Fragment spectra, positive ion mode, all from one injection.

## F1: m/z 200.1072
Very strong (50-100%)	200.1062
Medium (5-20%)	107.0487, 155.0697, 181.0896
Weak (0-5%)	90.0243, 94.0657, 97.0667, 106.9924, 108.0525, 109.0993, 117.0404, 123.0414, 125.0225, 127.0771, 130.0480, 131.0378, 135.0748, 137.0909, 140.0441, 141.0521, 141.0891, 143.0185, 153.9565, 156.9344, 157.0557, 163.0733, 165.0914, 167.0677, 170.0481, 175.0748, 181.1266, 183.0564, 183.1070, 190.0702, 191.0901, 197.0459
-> Ion formula probably C13H14NO+. This scan alone may not settle the call. RT = 1.1 min

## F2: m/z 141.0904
Very strong (50-100%)	141.0909 [C8H13O2+ (precursor)]
Strong (20-50%)	81.0693 [C6H9+ (loss of C2H4O2)], 95.0857 [C7H11+ (loss of CH2O2)], 97.0642 [C6H9O+ (loss of C2H4O)], 123.0789
Medium (5-20%)	85.0272, 99.0793 [C6H11O+ (loss of C2H2O)]
Weak (0-5%)	79.0213, 79.0539, 93.0724, 95.0074, 95.0573, 97.9905, 98.0662, 98.0815, 98.9752, 99.0263, 100.0293, 103.0240, 105.0677, 108.0417, 109.1404, 111.0806, 112.0890, 113.0952 [C7H13O+ (loss of CO)], 117.9603, 118.0532, 119.0471, 122.0383, 122.0615, 124.9887, 125.0933, 130.0569, 139.0087
-> Composition C8H13O2+; not identified further. This scan alone may not settle the call. RT = 1.3 min.
Chance of each structure for C8H12O2 [M+H]+: Dimedone, CC1(C)CC(=O)CC(=O)C1, p=8% | 2,2,4,4-Tetramethylcyclobutanedione, CC1(C)C(=O)C(C)(C)C1=O, p=3% | cyclopentylidenemethyl acetate, CC(=O)OC=C1CCCC1, p=3% | not listed, p=86%

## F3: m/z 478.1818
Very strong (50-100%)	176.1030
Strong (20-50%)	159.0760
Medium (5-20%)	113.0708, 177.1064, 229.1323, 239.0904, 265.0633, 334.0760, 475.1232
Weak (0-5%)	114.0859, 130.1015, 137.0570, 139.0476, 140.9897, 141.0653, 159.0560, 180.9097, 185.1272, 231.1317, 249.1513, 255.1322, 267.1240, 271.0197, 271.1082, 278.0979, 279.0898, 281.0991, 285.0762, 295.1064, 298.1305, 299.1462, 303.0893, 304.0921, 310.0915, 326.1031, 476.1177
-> Low-mass fragments fit 159.0760 C6H11N2O3+, 113.0708 C5H9N2O+. RT = 1.2 min

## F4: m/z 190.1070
Very strong (50-100%)	155.0699 [C8H11O3+ (loss of H2O + NH3)], 173.0810 [C8H13O4+ (loss of NH3)]
Strong (20-50%)	137.0597 [C8H9O2+ (loss of 2 H2O + NH3)]
Medium (5-20%)	83.0461, 105.0695, 109.0663, 127.0757 [C7H11O2+ (loss of CH5NO2)], 128.0753, 147.1177, 156.0747, 190.1053 [C8H16NO4+ (precursor)]
Weak (0-5%)	83.0837, 117.0753, 124.9887, 129.0774, 131.0846, 132.0371, 138.0649, 139.0364, 145.0691, 146.0825, 149.9548, 156.0970, 157.0853, 164.0704, 167.0728, 173.0273, 174.0866, 178.0165
-> Composition C8H16NO4+; not identified further. This scan alone may not settle the call. RT = 1.2 min

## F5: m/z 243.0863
Very strong (50-100%)	155.0697 [C8H11O3+ (loss of C3H4O3)], 181.0497 [C9H9O4+ (loss of C2H6O2)]
Strong (20-50%)	140.0476, 193.0466, 225.0770, 243.0877 [C11H15O6+ (precursor)]
Medium (5-20%)	95.0492 [C6H7O+], 123.0436 [C7H7O2+], 125.0257, 133.0237, 137.0618, 153.0520, 163.0380 [C9H7O3+ (loss of C2H8O3)], 165.0532 [C9H9O3+ (loss of C2H6O3)], 182.0555, 195.0649 [C10H11O4+ (loss of CH4O2)], 197.0833, 201.0589, 207.0647 [C11H11O4+ (loss of 2 H2O)], 224.1519
Weak (0-5%)	99.0463, 107.0485, 111.0422, 129.0959, 137.0350, 138.0730, 141.1030, 156.0775, 167.0391, 167.0702 [C9H11O3+ (loss of C2H4O3)], 173.0803, 185.0730, 189.1203, 196.0775, 205.1340, 233.1082
-> Composition C11H15O6+; not identified further. This scan alone may not settle the call. RT = 1.2 min.
Chance of each structure for C11H14O6 [M+H]+: 2,3-dihydroxy-1-(4-hydroxy-3,5-dimethoxyphenyl)propan-1-one, COc1cc(C(=O)C(O)CO)cc(OC)c1O, p=25% | syringylglycerol, COc1cc(C(=O)OCCO)cc(OC)c1O, p=6% | 3,3-dihydroxy-1-(4-hydroxy-3,5-dimethoxyphenyl)propan-1-one, COc1cc(C(=O)CC(O)O)cc(OC)c1O, p=5% | not listed, p=64%

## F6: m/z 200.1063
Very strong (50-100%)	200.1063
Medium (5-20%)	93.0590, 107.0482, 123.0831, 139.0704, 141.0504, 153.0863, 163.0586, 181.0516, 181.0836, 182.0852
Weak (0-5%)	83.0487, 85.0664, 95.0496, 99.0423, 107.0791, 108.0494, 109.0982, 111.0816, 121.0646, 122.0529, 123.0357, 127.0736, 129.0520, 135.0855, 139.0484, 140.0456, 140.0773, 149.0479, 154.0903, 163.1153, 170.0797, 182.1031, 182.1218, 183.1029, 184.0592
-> Ion formula probably C13H14NO+. This scan alone may not settle the call. RT = 1.1 min

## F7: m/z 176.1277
Very strong (50-100%)	141.0910 [C8H13O2+ (loss of H2O + NH3)]
Medium (5-20%)	95.0832, 97.0659, 115.0761, 123.0794 [C8H11O+ (loss of 2 H2O + NH3)], 142.0972, 159.0997
Weak (0-5%)	84.0522, 85.0284, 99.0489, 135.0775, 140.0779, 147.0806, 152.9534, 153.0523, 157.0859, 158.0790, 158.1121, 159.0571, 165.0898
-> Ion C8H18NO3+, likely [M+NH4]+ of C8H14O3; structure open. This scan alone may not settle the call. RT = 1.3 min

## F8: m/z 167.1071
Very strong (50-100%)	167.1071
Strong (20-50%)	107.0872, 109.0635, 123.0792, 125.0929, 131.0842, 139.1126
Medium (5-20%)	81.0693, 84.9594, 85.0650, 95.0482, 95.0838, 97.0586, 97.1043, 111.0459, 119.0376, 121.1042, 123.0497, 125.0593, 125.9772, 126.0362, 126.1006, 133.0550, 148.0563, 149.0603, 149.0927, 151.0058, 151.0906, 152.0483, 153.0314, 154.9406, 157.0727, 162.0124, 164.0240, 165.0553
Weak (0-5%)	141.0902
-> Ion formula probably C10H15O2+. RT = 1.3 min

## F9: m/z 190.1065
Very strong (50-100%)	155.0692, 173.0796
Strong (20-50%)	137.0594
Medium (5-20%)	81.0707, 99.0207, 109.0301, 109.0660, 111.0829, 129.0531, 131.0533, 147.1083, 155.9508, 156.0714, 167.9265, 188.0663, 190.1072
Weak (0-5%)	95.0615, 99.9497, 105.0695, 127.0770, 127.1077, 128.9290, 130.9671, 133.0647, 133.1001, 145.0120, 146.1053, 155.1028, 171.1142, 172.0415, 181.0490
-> Losses from the precursor: NH3 to 173.0796, H2O + NH3 to 155.0692. RT = 1.2 min

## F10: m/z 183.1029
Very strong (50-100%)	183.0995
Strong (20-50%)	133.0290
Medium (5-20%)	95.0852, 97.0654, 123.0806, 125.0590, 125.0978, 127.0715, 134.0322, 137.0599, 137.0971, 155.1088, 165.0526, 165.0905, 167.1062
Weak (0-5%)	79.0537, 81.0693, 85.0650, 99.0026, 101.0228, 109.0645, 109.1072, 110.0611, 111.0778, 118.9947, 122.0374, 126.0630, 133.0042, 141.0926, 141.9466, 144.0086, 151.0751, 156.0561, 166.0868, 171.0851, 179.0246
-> Losses from the precursor: CO to 155.1088, CH2O2 to 137.0971, C2H6O to 137.0599, C2H4O2 to 123.0806. Low-mass fragments fit 151.0751 C9H11O2+, 123.0806 C8H11O+, 109.0645 C7H9O+, 101.0228 C4H5O3+, 95.0852 C7H11+, 85.0650 C5H9O+, 81.0693 C6H9+, 79.0537 C6H7+. RT = 1.3 min

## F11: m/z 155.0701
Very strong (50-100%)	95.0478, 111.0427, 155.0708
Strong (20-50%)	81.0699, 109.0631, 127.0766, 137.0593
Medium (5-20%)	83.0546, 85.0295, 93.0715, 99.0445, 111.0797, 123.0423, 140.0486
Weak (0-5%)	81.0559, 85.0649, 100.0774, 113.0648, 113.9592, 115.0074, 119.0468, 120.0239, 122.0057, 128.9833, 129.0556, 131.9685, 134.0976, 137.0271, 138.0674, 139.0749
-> Composition C8H11O3+; not identified further. Possibly formed in the source. RT = 1.2 min

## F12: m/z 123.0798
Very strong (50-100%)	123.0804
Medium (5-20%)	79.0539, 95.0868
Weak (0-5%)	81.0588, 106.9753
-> Ion formula probably C8H11O+. RT = 1.3 min

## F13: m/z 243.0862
Very strong (50-100%)	155.0702 [C8H11O3+ (loss of C3H4O3)], 181.0487 [C9H9O4+ (loss of C2H6O2)], 243.0870 [C11H15O6+ (precursor)]
Strong (20-50%)	140.0457 [C7H8O3+•], 193.0501, 225.0771
Medium (5-20%)	122.0286, 123.0465, 125.0202, 133.0295, 137.0576, 141.0542 [C7H9O3+], 153.0541 [C8H9O3+ (loss of C3H6O3)], 156.0725, 165.0557, 179.0661, 180.0407 [C9H8O4+•], 182.0547, 183.0708, 197.0883, 201.0809, 207.0665, 208.0690, 226.0770
Weak (0-5%)	91.0534 [C7H7+], 121.0205, 138.0300, 164.0436, 173.0825, 185.9834, 194.0504, 195.0469, 196.1676, 197.1306, 206.1403, 209.1521
-> Composition C11H15O6+; not identified further. This scan alone may not settle the call. RT = 1.2 min.
Chance of each structure for C11H14O6 [M+H]+: 2,3-dihydroxy-1-(4-hydroxy-3,5-dimethoxyphenyl)propan-1-one, COc1cc(C(=O)C(O)CO)cc(OC)c1O, p=19% | COCC1(O)C(=O)CCC12CC(=O)C(O)=C2O, p=4% | not listed, p=77%

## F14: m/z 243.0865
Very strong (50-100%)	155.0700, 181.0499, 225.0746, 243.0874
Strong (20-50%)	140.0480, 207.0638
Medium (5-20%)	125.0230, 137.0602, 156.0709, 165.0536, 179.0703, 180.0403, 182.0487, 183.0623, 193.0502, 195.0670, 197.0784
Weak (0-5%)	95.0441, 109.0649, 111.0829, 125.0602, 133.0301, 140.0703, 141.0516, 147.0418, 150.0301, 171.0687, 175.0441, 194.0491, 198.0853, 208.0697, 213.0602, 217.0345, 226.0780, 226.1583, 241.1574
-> Losses from the precursor: H2O to 225.0746, 2 H2O to 207.0638. Low-mass fragments fit 155.0700 C8H11O3+, 125.0230 C6H5O3+. RT = 1.2 min

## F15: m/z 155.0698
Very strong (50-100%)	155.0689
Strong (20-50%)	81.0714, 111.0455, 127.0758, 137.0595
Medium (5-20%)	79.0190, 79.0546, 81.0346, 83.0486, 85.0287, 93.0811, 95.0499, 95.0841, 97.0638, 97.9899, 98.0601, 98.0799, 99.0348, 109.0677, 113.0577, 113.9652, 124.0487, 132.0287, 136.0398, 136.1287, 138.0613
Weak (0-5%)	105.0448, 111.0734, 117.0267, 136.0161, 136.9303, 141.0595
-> Ion formula probably C8H11O3+. RT = 1.2 min

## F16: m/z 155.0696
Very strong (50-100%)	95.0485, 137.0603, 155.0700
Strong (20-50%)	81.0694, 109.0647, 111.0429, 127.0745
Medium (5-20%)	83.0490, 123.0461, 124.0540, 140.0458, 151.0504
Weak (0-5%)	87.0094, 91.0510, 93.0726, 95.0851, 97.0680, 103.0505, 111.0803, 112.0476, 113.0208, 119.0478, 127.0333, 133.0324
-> Losses from the precursor: CO to 127.0745, CH2O2 to 109.0647, C2H4O2 to 95.0485, C2H2O3 to 81.0694. Low-mass fragments fit 109.0647 C7H9O+, 95.0851 C7H11+, 95.0485 C6H7O+, 83.0490 C5H7O+, 81.0694 C6H9+. RT = 1.2 min
